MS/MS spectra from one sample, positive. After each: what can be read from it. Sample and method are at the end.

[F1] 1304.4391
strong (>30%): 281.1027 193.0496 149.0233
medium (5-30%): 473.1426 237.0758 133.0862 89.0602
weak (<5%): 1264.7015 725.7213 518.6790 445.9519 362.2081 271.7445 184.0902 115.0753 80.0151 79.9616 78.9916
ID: Low-mass fragments fit 133.0862 C6H13O3+, 89.0602 C4H9O2+. Possible markers: 89.0602 (polyethylene glycol unit). Elutes at 388 s.

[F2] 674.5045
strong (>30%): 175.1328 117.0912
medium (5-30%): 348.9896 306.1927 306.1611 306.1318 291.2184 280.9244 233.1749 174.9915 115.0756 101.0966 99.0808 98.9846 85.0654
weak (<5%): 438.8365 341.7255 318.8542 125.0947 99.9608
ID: Tentatively PPG (11), CC(O)COC(C)COC(C)COC(C)COC(C)COC(C)COC(C)COC(C)COC(C)COC(C)COC(C)CO (C33H68O12, [M+NH4]+). Class: Organooxygen compounds. (p = 0.68). Elutes at 377 s.
Chance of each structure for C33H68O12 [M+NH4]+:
PPG (11), CC(O)COC(C)COC(C)COC(C)COC(C)COC(C)COC(C)COC(C)COC(C)COC(C)COC(C)CO: 68%
other: 32%
Peak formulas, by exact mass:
85.0654 C5H9O+
99.0808 C6H11O+
101.0966 C6H13O+
115.0756 C6H11O2+
117.0912 C6H13O2+
175.1328 C9H19O3+
233.1749 C12H25O4+
291.2184 C15H31O5+
306.1927 C14H28NO6+

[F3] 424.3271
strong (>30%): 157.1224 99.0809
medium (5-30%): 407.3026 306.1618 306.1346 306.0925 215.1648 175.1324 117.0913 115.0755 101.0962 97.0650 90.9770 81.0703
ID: Tentatively C=CCOCC(C)OCC(C)OCC(C)OCC(C)OCC(C)OCC(C)O (C21H42O7, [M+NH4]+). Class: Organooxygen compounds. (p = 0.61). Elutes at 369 s.
Chance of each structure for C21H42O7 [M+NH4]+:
C=CCOCC(C)OCC(C)OCC(C)OCC(C)OCC(C)OCC(C)O: 61%
other: 39%
Peak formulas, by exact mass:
81.0703 C6H9+
97.0650 C6H9O+
99.0809 C6H11O+
101.0962 C6H13O+
115.0755 C6H11O2+
117.0913 C6H13O2+
157.1224 C9H17O2+
175.1324 C9H19O3+
215.1648 C12H23O3+
407.3026 C21H43O7+ loss of NH3

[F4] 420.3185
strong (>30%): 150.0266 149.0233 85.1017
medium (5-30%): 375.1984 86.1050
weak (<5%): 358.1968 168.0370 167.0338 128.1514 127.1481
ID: [M+H]+ of C26H42O4; a weak lead is Diisononyl phthalate, CC(C)CCCCCCOC(=O)c1ccccc1C(=O)OCCCCCCC(C)C or something close to it. Class: Benzene and substituted derivatives. What was isolated is the M+1 isotope of that ion. (p = 0.56). Elutes at 385 s.

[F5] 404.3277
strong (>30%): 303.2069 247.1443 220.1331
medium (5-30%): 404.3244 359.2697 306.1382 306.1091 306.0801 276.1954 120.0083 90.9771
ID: Losses from the precursor: C2H7N to 359.2697. Ranked ion formulas (unconfirmed): C24H42N3O2+, score 0.83. If right, neutral C24H41N3O2, [M+H]+. Under C24H42N3O2+: main product ions: 359.2697 C22H35N2O2+, 303.2069 C18H27N2O2+, 276.1954 C17H26NO2+, 247.1443 C14H19N2O2+, 220.1331 C13H18NO2+. Elutes at 397 s.

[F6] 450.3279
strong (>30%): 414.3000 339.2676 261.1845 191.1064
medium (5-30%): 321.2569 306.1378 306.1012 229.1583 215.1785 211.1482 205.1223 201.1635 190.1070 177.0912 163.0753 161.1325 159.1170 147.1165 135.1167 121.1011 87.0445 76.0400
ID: Low-mass fragments fit 161.1325 C12H17+, 159.1170 C12H15+, 147.1165 C11H15+, 135.1167 C10H15+, 121.1011 C9H13+, 87.0445 C4H7O2+, 76.0400 C2H6NO2+. Elutes at 371 s.

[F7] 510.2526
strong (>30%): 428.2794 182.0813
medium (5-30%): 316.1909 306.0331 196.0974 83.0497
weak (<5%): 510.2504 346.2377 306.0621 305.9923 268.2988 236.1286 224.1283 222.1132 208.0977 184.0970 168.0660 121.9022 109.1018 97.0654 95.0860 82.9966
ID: Ranked ion formulas (unconfirmed): C26H40NO7S+, score 0.80. Under C26H40NO7S+: fragments: 428.2794 C26H38NO4+, 346.2377 C21H32NO3+, 316.1909 C19H26NO3+, 236.1286 C13H18NO3+, 208.0977 C11H14NO3+, 196.0974 C10H14NO3+, 182.0813 C9H12NO3+, 83.0497 C5H7O+. Elutes at 363 s.

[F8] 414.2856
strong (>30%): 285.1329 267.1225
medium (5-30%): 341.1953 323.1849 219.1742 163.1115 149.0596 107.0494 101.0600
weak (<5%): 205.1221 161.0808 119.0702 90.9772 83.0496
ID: The ion is C22H40NO6+. Some main peaks are unassigned, so the spectrum may be mixed. Elutes at 371 s.

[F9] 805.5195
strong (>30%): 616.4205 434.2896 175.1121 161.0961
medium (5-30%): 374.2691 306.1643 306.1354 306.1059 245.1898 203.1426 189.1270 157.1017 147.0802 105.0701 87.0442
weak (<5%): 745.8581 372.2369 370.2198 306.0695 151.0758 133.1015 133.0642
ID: Best ion formula, uncertain: C44H73N2O11+. Another ion of the same compound would help confirm this. (p = 0.51). Elutes at 376 s.
Peak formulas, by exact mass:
87.0442 C4H7O2+
105.0701 C8H9+
133.0642 C9H9O+
133.1015 C10H13+
147.0802 C10H11O+
157.1017 C12H13+
161.0961 C11H13O+
175.1121 C12H15O+
189.1270 C13H17O+
203.1426 C14H19O+
245.1898 C17H25O+
306.1354 C16H20NO5+
372.2369 C19H34NO6+
374.2691 C23H36NO3+
434.2896 C25H40NO5+
616.4205 C36H58NO7+

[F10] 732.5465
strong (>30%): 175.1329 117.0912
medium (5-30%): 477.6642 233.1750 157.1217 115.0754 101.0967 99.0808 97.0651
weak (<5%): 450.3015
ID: [M+NH4]+ of C36H74O13, probably PPG (12), CC(O)COC(C)COC(C)COC(C)COC(C)COC(C)COC(C)COC(C)COC(C)COC(C)COC(C)COC(C)CO. Class: Organooxygen compounds. (p = 0.89). Elutes at 384 s.
Chance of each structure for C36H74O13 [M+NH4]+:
PPG (12), CC(O)COC(C)COC(C)COC(C)COC(C)COC(C)COC(C)COC(C)COC(C)COC(C)COC(C)COC(C)CO: 89%
other: 11%
Peak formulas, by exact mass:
97.0651 C6H9O+
99.0808 C6H11O+
101.0967 C6H13O+
115.0754 C6H11O2+
117.0912 C6H13O2+
157.1217 C9H17O2+
175.1329 C9H19O3+
233.1750 C12H25O4+

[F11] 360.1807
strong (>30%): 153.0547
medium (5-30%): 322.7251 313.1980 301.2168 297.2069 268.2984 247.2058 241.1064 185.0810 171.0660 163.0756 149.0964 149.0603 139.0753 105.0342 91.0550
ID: Best ion formula, uncertain: C20H26NO5+. (p = 0.76). Elutes at 393 s.
Peak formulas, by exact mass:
91.0550 C7H7+
105.0342 C7H5O+
139.0753 C8H11O2+
149.0603 C9H9O2+
149.0964 C10H13O+
153.0547 C8H9O3+
163.0756 C10H11O2+
171.0660 C8H11O4+
185.0810 C9H13O4+
241.1064 C12H17O5+

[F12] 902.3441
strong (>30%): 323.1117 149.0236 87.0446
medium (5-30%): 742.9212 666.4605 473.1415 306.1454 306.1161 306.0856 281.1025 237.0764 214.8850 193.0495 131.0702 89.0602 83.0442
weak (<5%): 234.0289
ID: Low-mass fragments fit 89.0602 C4H9O2+, 87.0446 C4H7O2+. Possible markers: 89.0602 (polyethylene glycol unit). Elutes at 380 s.

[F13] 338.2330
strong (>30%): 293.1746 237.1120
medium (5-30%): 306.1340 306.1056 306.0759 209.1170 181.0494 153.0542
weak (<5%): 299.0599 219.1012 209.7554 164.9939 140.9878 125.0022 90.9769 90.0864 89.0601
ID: Best ion formula, uncertain: C19H32NO4+. (p = 0.80). Elutes at 394 s.
Peak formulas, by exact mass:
153.0542 C8H9O3+
181.0494 C9H9O4+
209.1170 C12H17O3+
237.1120 C13H17O4+
293.1746 C17H25O4+ loss of C2H7N

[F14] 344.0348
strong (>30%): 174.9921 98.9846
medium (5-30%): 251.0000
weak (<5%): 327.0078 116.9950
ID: Ion C9H22Cl3NO4P+, likely [M+NH4]+ of C9H18Cl3O4P; structure open. Elutes at 376 s.

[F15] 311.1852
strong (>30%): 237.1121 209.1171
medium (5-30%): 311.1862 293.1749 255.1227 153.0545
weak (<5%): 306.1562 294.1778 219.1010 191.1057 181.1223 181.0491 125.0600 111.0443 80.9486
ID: Ion C17H27O5+, likely [M+H]+ of C17H26O5; structure open. (p = 0.83). Elutes at 376 s.
Peak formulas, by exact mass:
153.0545 C8H9O3+
181.0491 C9H9O4+
209.1171 C12H17O3+
237.1121 C13H17O4+ loss of C4H10O
255.1227 C13H19O5+ loss of C4H8
293.1749 C17H25O4+ loss of H2O
311.1862 C17H27O5+ precursor

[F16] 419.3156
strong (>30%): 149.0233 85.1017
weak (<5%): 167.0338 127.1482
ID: Ion C26H43O4+, likely [M+H]+ of C26H42O4; structure open. Class: Benzene and substituted derivatives. (p = 0.99). Elutes at 374 s.
Chance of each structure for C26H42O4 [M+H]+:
Diisononyl phthalate, CC(C)CCCCCCOC(=O)c1ccccc1C(=O)OCCCCCCC(C)C: 30%
Bis(3,5,5-trimethylhexyl) phthalate, CC(CCOC(=O)c1ccccc1C(=O)OCCC(C)CC(C)(C)C)CC(C)(C)C: 6%
Dinonyl phthalate, CCCCCCCCCOC(=O)c1ccccc1C(=O)OCCCCCCCCC: 5%
other: 59%
Peak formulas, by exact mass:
85.1017 C6H13+
149.0233 C8H5O3+

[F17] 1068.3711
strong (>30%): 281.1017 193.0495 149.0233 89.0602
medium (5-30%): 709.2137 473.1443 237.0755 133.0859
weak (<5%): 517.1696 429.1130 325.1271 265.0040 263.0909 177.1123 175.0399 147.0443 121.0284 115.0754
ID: Ion C52H62NO23+, likely [M+NH4]+ of C52H58O23; structure open. (p = 0.74). Elutes at 379 s.
Chance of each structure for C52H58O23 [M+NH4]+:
Cochphthester G, O=C(OCCOCCO)c1ccccc1C(=O)OCCOCCOC(=O)c1ccccc1C(=O)OCCOCCOC(=O)c1ccccc1C(=O)OCCOCCOC(=O)c1ccccc1C(=O)OCCOCCO: 14%
O=C(OCCO)c1ccccc1C(=O)OCCOCCOC(=O)c1ccccc1C(=O)OCCOCCOC(=O)c1ccccc1C(=O)OCCOCCOC(=O)c1ccccc1C(=O)OCCOCCOCCO (in silico): 4%
other: 82%
Peak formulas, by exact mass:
89.0602 C4H9O2+
133.0859 C6H13O3+
149.0233 C8H5O3+
193.0495 C10H9O4+
237.0755 C12H13O5+
281.1017 C14H17O6+
473.1443 C24H25O10+
709.2137 C36H37O15+

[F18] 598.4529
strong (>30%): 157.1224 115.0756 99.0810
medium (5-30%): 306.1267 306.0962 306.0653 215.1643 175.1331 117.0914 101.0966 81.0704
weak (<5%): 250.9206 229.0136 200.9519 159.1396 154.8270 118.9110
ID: Ion C30H64NO10+, likely [M+NH4]+ of C30H60O10; structure open. Class: Organooxygen compounds. (p = 0.89). Elutes at 398 s.
Chance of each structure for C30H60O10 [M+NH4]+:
C=CCOCC(C)OCC(C)OCC(C)OCC(C)OCC(C)OCC(C)OCC(C)OCC(C)OCC(C)O (in silico): 16%
C=CCOC(C)COC(C)COC(C)COC(C)COC(C)COC(C)COC(C)COC(C)COC(C)CO (in silico): 4%
1,5,9,13,17,21,25,29,33,37-decaoxacyclotetracontane, C1COCCCOCCCOCCCOCCCOCCCOCCCOCCCOCCCOCCCOC1: 3%
other: 77%
Peak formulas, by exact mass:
81.0704 C6H9+
99.0810 C6H11O+
101.0966 C6H13O+
115.0756 C6H11O2+
117.0914 C6H13O2+
157.1224 C9H17O2+
175.1331 C9H19O3+
215.1643 C12H23O3+

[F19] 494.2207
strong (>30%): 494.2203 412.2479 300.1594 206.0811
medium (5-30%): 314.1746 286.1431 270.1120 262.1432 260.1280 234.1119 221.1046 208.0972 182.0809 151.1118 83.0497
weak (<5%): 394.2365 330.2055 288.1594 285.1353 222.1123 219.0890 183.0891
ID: Best ion formula, uncertain: C25H36NO7S+. Another ion of the same compound would help confirm this. (p = 0.54). Elutes at 374 s.
Peak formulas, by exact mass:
83.0497 C5H7O+
151.1118 C10H15O+
182.0809 C9H12NO3+
206.0811 C11H12NO3+
208.0972 C11H14NO3+
221.1046 C12H15NO3+•
234.1119 C13H16NO3+
260.1280 C15H18NO3+
262.1432 C15H20NO3+
270.1120 C16H16NO3+
286.1431 C17H20NO3+
288.1594 C17H22NO3+
300.1594 C18H22NO3+
314.1746 C19H24NO3+
412.2479 C25H34NO4+ loss of H2O3S
494.2203 C25H36NO7S+ precursor

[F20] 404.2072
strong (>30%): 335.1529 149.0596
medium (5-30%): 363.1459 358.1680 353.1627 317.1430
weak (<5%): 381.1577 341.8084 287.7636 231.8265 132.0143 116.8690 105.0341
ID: Best ion formula, uncertain: C22H30NO6+. (p = 0.70). Elutes at 389 s.
Peak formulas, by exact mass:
149.0596 C9H9O2+
335.1529 C21H21NO3+•
353.1627 C21H23NO4+•

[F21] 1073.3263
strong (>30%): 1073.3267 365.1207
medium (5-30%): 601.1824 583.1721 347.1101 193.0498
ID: Tentatively Cochphthester G, O=C(OCCOCCO)c1ccccc1C(=O)OCCOCCOC(=O)c1ccccc1C(=O)OCCOCCOC(=O)c1ccccc1C(=O)OCCOCCOC(=O)c1ccccc1C(=O)OCCOCCO (C52H58O23, [M+Na]+). Class: Benzene and substituted derivatives. This scan alone may not settle the call. (p = 0.69). Elutes at 377 s.
Chance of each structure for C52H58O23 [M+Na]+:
Cochphthester G, O=C(OCCOCCO)c1ccccc1C(=O)OCCOCCOC(=O)c1ccccc1C(=O)OCCOCCOC(=O)c1ccccc1C(=O)OCCOCCOC(=O)c1ccccc1C(=O)OCCOCCO: 69%
other: 31%
Peak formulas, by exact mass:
193.0498 C10H9O4+
347.1101 C16H20NaO7+
365.1207 C16H22NaO8+
1073.3267 C52H58NaO23+ precursor

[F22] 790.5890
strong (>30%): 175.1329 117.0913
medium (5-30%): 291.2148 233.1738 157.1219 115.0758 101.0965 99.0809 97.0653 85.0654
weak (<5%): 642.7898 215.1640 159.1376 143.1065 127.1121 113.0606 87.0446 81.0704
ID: Ion C39H84NO14+, likely [M+NH4]+ of C39H80O14; structure open. Class: Organooxygen compounds. (p = 0.82). Elutes at 392 s.
Chance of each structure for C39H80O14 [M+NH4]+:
CC(O)COC(C)COC(C)COC(C)COC(C)COC(C)COC(C)COC(C)COC(C)COC(C)COC(C)COC(C)COC(C)CO: 28%
other: 72%
Peak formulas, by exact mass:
81.0704 C6H9+
85.0654 C5H9O+
97.0653 C6H9O+
99.0809 C6H11O+
101.0965 C6H13O+
115.0758 C6H11O2+
117.0913 C6H13O2+
157.1219 C9H17O2+
175.1329 C9H19O3+
215.1640 C12H23O3+

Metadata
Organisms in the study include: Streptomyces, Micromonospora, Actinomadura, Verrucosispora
MS platform: Q Exactive
Sample metadata: medium: medium A1; material: bacterial culture crude extract; method: Q Exactive, C18, positive mode; extract: ethyl acetate; strain: PTE-062; time: 7 days
Dataset: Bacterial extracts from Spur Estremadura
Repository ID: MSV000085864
